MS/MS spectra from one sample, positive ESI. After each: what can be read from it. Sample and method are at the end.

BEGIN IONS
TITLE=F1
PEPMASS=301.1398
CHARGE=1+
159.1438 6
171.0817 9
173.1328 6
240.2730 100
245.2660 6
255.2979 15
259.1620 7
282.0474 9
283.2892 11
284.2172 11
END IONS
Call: Best ion formula, uncertain: C16H22NaO4+. A better scan would help confirm this. Retention 14.2 min.

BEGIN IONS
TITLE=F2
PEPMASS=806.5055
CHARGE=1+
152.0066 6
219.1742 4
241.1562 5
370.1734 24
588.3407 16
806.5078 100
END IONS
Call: Tentatively CC(C)Cc1cc(Cn2c(=O)n(Cc3cc(CC(C)C)c(O)c(C(C)(C)C)c3)c(=O)n(Cc3cc(CC(C)C)c(O)c(C(C)(C)C)c3)c2=O)cc(C(C)(C)C)c1O or a related isomer (C48H69N3O6, [M+Na]+). Confidence 0.51. Retention 14.2 min.
Fragment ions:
  806.5078: C48H69N3NaO6+ precursor
  370.1734: C18H25N3NaO4+
  241.1562: C15H22NaO+
  219.1742: C15H23O+
  152.0066: C3H3N3NaO3+
Structure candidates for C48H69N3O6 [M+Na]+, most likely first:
  Irganox 3114, CC(C)(C)c1cc(Cn2c(=O)n(Cc3cc(C(C)(C)C)c(O)c(C(C)(C)C)c3)c(=O)n(Cc3cc(C(C)(C)C)c(O)c(C(C)(C)C)c3)c2=O)cc(C(C)(C)C)c1O, p=0.30
  CC(C)Cc1cc(Cn2c(=O)n(Cc3cc(CC(C)C)c(O)c(C(C)(C)C)c3)c(=O)n(Cc3cc(CC(C)C)c(O)c(C(C)(C)C)c3)c2=O)cc(C(C)(C)C)c1O, p=0.03
  something else, p=0.67

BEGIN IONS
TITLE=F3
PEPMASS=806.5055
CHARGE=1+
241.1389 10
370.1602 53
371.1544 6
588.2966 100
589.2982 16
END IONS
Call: C48H69N3NaO6+; most likely C48H69N3O6 as [M+Na]+. No structure assigned. Likely class: Benzene and substituted derivatives. A better scan would help confirm this. Confidence 0.75. Retention 14.2 min.
Fragment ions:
  371.1544: C27H19N2+
  241.1389: C8H21N2O6+
Structure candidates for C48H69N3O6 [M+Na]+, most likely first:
  Irganox 3114, CC(C)(C)c1cc(Cn2c(=O)n(Cc3cc(C(C)(C)C)c(O)c(C(C)(C)C)c3)c(=O)n(Cc3cc(C(C)(C)C)c(O)c(C(C)(C)C)c3)c2=O)cc(C(C)(C)C)c1O, p=0.30
  something else, p=0.70

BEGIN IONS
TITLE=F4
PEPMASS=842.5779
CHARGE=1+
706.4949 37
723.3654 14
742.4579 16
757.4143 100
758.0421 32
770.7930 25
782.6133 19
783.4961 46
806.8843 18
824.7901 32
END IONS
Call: Best ion formula, uncertain: C50H76N5O6+. Another ion of the same compound would help confirm this. Retention 14.3 min.

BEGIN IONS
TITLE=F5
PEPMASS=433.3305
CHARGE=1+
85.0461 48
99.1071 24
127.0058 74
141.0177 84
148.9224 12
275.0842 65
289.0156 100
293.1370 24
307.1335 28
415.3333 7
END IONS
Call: Ion formula C27H45O4+; adduct and structure open. A better scan would help confirm this. Much of the strong signal is not assigned to this ion. Retention 14.4 min.

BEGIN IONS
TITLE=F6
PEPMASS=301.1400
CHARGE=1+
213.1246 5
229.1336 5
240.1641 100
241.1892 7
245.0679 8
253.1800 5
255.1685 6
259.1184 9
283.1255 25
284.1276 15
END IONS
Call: Ion formula C16H22NaO4+; adduct and structure open. Another ion of the same compound would help confirm this. Retention 14.6 min.

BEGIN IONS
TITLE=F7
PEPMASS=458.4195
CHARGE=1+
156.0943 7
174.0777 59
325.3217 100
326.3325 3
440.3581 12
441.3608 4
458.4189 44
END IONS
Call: Ion formula C27H56NO4+; adduct and structure open. A better scan would help confirm this. Retention 14.6 min.

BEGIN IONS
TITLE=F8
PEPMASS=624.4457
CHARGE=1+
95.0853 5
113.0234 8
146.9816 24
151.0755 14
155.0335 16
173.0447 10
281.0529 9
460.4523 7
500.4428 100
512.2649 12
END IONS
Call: Small ions: 151.0755 C9H11O2+, 113.0234 C5H5O3+, 95.0853 C7H11+. Formula candidates: C35H62NO8+ 0.39. Retention 14.7 min.

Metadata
Organism or sample type: Homo sapiens
MS platform: LTQ Velos ETD
Preparation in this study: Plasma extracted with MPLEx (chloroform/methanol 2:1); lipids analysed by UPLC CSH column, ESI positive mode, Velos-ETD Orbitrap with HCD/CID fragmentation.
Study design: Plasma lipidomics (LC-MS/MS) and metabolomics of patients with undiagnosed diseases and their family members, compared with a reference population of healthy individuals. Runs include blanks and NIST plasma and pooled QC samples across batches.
Method: LC-MS/MS lipidomics, positive mode
Material: blood plasma
Clinical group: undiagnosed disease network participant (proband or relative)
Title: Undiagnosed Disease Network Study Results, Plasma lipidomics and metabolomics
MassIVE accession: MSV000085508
